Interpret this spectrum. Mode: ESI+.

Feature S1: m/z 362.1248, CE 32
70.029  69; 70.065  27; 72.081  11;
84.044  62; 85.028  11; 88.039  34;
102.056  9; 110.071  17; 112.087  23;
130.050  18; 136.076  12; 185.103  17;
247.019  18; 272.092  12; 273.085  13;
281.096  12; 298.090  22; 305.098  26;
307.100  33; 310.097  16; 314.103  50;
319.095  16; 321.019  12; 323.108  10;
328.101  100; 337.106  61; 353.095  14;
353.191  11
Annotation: Fragments with one fitting formula: 136.076 C8H10NO+, 130.050 C5H8NO3+, 112.087 C5H10N3+, 110.071 C5H8N3+, 102.056 C4H8NO2+, 88.039 C3H6NO2+, 85.028 C4H5O2+, 84.044 C4H6NO+, 72.081 C4H10N+, 70.065 C4H8N+, 70.029 C3H4NO+. tR 184 s.

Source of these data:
Instrument: Thermo Q Exactive HF-X Orbitrap
Preparation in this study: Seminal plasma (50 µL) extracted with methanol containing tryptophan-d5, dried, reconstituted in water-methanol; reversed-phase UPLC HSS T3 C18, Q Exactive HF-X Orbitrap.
Run type: pooled QC
Run details: material: Seminal plasma; chromatography: Reversed phase; Acquity UPLC HSS T3 C18 (100 x 2.1mm, 1.8um)
Data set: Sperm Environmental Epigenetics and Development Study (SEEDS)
